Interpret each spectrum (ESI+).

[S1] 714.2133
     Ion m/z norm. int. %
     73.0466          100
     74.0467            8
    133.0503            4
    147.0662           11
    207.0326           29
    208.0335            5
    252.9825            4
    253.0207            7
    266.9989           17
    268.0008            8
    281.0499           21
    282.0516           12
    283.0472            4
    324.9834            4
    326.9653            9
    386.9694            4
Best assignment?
Likely siloxane background ion. RT = 745 s

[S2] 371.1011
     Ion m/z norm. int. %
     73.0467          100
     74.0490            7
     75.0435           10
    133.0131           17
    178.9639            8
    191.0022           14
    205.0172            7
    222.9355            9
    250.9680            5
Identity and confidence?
Likely siloxane background ion. RT = 358 s

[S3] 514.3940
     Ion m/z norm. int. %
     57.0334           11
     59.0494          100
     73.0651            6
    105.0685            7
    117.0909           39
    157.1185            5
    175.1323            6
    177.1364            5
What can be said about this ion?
Ion C25H56NO9+, likely [M+NH4]+ of C25H52O9; structure open. Class: Organooxygen compounds. RT = 58 s.
Fragment ions: 57.0334 C3H5O+; 59.0494 C3H7O+; 73.0651 C4H9O+; 117.0909 C6H13O2+; 175.1323 C9H19O3+
Candidates for C25H52O9 [M+NH4]+, with the chance of each: COC(C)COC(C)COC(C)COC(C)COC(C)COC(C)COC(C)COC(C)CO: 16%; COCC(C)OCC(C)OCC(C)OCC(C)OCC(C)OCC(C)OCC(C)OCC(C)O: 9%; not listed: 75%

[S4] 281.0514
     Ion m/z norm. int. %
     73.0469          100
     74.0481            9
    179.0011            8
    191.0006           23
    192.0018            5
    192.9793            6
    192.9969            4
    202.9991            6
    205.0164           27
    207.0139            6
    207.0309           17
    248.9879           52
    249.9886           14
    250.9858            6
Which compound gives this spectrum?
Likely siloxane background ion. RT = 540 s

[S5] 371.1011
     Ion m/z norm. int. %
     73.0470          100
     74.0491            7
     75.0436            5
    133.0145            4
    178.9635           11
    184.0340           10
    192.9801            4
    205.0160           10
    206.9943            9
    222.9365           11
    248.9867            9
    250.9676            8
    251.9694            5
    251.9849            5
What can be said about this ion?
Likely siloxane background ion. RT = 624 s

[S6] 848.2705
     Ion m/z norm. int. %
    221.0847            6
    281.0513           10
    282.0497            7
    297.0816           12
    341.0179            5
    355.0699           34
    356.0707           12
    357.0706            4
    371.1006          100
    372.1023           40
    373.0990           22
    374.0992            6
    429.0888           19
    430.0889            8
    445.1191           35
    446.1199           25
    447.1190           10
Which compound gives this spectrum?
Likely siloxane background ion. A better scan would help confirm this. RT = 813 s

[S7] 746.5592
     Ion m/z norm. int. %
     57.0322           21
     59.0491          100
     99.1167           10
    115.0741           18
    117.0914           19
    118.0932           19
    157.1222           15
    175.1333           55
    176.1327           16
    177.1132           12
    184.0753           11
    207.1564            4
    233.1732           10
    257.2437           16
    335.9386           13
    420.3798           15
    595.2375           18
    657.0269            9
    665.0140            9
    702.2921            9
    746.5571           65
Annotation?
Low-mass fragments fit 117.0914 C6H13O2+, 99.1167 C7H15+, 59.0491 C3H7O+. RT = 188 s

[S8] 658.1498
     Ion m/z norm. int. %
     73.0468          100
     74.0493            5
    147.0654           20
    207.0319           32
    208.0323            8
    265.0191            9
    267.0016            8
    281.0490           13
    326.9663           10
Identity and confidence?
Likely siloxane background ion. RT = 599 s

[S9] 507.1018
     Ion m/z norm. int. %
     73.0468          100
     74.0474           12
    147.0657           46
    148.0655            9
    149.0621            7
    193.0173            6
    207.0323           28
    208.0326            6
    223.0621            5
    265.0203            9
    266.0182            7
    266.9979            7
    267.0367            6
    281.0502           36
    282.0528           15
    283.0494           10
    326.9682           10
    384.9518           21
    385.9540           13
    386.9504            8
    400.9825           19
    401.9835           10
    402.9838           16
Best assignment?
Likely siloxane background ion. RT = 522 s

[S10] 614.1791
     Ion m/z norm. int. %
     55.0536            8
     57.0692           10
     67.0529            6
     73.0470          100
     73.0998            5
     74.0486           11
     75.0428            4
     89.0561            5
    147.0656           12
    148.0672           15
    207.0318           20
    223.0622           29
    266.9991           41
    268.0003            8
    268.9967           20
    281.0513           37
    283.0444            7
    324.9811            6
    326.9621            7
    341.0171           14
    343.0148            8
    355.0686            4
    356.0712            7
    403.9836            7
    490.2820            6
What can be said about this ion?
Likely siloxane background ion. A better scan would help confirm this. RT = 502 s

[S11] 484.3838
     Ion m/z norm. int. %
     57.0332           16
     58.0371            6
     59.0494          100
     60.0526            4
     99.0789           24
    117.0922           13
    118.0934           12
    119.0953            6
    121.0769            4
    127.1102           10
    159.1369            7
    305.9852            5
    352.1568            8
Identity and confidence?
Ion C24H54NO8+, likely [M+NH4]+ of C24H50O8; structure open. Class: Organooxygen compounds. A better scan would help confirm this. RT = 96 s.
Fragment ions: 57.0332 C3H5O+; 59.0494 C3H7O+; 159.1369 C9H19O2+
Candidates for C24H50O8 [M+NH4]+, with the chance of each: CCCOC(C)COC(C)COC(C)COC(C)COC(C)COC(C)COC(C)CO: 27%; CC(O)COC(C)COC(C)COC(C)COC(C)COC(C)COC(C)COC(C)C (in silico): 11%; not listed: 62%

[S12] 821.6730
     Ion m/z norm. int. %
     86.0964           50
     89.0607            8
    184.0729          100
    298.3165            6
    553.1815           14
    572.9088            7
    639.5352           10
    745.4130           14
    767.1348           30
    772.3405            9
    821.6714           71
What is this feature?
Ion C45H94N2O8P+, likely [M+NH4]+ of C45H90NO8P; structure open. RT = 262 s.
Fragment ions: 86.0964 C5H12N+; 184.0729 C5H15NO4P+; 639.5352 C35H76O7P+; 821.6714 precursor

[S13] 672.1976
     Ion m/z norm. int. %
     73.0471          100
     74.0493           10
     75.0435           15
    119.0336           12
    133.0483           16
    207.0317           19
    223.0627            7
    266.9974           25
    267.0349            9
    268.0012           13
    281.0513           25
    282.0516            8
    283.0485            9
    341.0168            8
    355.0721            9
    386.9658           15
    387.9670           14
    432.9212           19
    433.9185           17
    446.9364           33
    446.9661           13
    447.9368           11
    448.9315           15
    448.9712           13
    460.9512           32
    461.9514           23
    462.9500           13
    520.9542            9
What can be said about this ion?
Likely siloxane background ion. RT = 638 s

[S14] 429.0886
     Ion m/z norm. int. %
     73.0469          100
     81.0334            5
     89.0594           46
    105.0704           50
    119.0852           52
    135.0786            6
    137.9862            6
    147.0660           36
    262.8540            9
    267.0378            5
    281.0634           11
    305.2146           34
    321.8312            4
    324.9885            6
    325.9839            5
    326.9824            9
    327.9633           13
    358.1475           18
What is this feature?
Low-mass fragments fit 119.0852 C9H11+, 105.0704 C8H9+, 89.0594 C4H9O2+. Often a marker: 89.0594 (polyethylene glycol unit); isomers are possible. RT = 348 s

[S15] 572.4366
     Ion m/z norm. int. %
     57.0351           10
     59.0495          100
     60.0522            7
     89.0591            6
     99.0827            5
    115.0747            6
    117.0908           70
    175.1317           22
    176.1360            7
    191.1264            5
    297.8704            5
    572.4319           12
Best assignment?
Ion formula probably C28H62NO10+. This spectrum alone may not be enough to confirm it. RT = 73 s.
Fragment ions: 59.0495 C3H7O+; 89.0591 C4H9O2+; 115.0747 C6H11O2+; 117.0908 C6H13O2+; 572.4319 precursor
Candidates for C28H58O10 [M+NH4]+, with the chance of each: CCCCCCCCCCOCCOCCOCCOCCOCCOCCOCCOCCOCCO: 31%; not listed: 69%

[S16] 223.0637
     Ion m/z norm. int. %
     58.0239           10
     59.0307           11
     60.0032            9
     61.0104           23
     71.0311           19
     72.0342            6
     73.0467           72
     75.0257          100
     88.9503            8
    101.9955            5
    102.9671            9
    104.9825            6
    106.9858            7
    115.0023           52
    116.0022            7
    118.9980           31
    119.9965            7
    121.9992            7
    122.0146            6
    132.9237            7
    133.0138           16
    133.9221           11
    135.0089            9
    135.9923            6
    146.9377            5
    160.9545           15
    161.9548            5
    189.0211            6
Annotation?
Mass differences fit C6H10O5 to 61.0104. RT = 540 s

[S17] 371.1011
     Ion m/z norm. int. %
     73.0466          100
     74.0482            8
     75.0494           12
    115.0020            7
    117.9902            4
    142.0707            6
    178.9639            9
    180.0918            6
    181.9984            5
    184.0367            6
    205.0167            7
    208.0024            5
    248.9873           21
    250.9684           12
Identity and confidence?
Likely siloxane background ion. A better scan would help confirm this. RT = 721 s

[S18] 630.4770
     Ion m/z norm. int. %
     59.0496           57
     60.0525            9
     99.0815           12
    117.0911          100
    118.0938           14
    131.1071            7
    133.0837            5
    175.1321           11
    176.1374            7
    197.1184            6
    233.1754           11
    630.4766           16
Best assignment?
Ion C31H68NO11+, likely [M+NH4]+ of C31H64O11; structure open. A better scan would help confirm this. RT = 97 s.
Fragment ions: 59.0496 C3H7O+; 117.0911 C6H13O2+; 131.1071 C7H15O2+; 175.1321 C9H19O3+; 233.1754 C12H25O4+; 630.4766 precursor
Candidates for C31H64O11 [M+NH4]+, with the chance of each: COC(C)COC(C)COC(C)COC(C)COC(C)COC(C)COC(C)COC(C)COC(C)COC(C)CO: 7%; COCC(C)OCC(C)OCC(C)OCC(C)OCC(C)OCC(C)OCC(C)OCC(C)OCC(C)OCC(C)O (in silico): 3%; not listed: 90%

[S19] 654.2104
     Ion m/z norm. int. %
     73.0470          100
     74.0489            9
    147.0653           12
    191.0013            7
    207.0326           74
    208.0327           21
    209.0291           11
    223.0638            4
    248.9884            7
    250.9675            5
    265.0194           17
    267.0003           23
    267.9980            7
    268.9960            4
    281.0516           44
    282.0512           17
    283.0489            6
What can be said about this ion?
Likely siloxane background ion. RT = 704 s

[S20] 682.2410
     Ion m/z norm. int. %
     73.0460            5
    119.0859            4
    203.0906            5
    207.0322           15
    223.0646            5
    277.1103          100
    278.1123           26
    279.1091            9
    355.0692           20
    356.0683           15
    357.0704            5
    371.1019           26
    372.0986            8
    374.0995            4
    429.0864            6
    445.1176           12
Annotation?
Likely siloxane background ion. A better scan would help confirm this. RT = 642 s

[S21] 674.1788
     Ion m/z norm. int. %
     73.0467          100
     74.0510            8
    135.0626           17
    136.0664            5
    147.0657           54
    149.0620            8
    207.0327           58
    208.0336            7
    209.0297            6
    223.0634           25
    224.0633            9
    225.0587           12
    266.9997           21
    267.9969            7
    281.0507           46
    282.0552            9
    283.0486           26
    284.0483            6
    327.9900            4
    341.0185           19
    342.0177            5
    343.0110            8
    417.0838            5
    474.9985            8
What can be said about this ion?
Likely siloxane background ion. RT = 600 s

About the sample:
Acquired on: 6545 Q-TOF LC/MS
Run type: blank
Method: Agilent 6545 Q-TOF LC/MS
Project: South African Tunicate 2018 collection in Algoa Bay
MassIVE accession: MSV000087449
